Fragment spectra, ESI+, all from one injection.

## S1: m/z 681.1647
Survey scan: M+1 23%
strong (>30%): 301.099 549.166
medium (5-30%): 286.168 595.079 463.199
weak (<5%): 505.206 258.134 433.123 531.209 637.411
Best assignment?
Ranked ion formulas (unconfirmed): C24H34N4O17P+ (93% of fragment height); C41H27F2N2O4S+ (97% of fragment height). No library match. It comes off at 48.3 min. CE 35.

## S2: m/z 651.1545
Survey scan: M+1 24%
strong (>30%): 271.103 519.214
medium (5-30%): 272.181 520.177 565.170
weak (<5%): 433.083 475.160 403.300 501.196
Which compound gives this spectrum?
Composition C29H31O17+; not identified further. This scan alone may not settle the call. Estimated probability 0.98. It comes off at 48.3 min. CE 35.
Assigned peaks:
  271.103 C9H19O9+
  433.083 C13H21O16+

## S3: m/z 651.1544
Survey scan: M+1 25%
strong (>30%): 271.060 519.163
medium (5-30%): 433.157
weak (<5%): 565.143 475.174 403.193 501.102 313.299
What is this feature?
Composition C29H31O17+; not identified further. This scan alone may not settle the call. Estimated probability 0.98. It comes off at 48.3 min. CE 35.
Assigned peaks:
  271.060 C15H11O5+

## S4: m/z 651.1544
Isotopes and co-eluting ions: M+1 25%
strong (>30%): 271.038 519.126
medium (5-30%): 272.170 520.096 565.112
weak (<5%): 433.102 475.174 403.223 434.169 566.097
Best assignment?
Composition C29H31O17+; not identified further. This scan alone may not settle the call. Estimated probability 0.98. It comes off at 48.3 min. CE 35.
Assigned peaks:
  519.126 C28H23O10+

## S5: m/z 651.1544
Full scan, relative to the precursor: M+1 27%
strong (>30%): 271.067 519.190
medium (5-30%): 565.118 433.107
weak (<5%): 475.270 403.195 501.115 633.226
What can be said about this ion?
Composition C29H31O17+; not identified further. This scan alone may not settle the call. It comes off at 48.3 min. CE 35.

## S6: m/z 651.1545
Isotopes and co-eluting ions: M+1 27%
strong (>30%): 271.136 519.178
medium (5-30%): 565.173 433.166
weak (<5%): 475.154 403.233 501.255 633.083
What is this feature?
Composition C29H31O17+; not identified further. This scan alone may not settle the call. Some main peaks are unassigned, so the spectrum may be mixed. It comes off at 48.3 min. CE 35.

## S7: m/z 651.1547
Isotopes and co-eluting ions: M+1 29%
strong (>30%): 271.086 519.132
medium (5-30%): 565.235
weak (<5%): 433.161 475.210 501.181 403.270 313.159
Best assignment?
Composition C29H31O17+; not identified further. This scan alone may not settle the call. Some main peaks are unassigned, so the spectrum may be mixed. It comes off at 48.4 min. CE 35.

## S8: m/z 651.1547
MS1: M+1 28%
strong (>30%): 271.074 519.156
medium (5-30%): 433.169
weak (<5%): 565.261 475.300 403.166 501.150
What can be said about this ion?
Ranked ion formulas (unconfirmed): C23H32N4O16P+ (85% of fragment height). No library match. It comes off at 48.4 min. CE 35.

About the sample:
Listed for the study as a whole: Petroselinum crispum, blank sample
Acquired on: LTQ-FT (Thermo Fisher Scientific)
Sample metadata: organism: Petroselinum crispum; tissue: shoot; treatment: cultivation shelf grown; cultivar: Paramount
Title: LC-MS analysis of parsley
Accession: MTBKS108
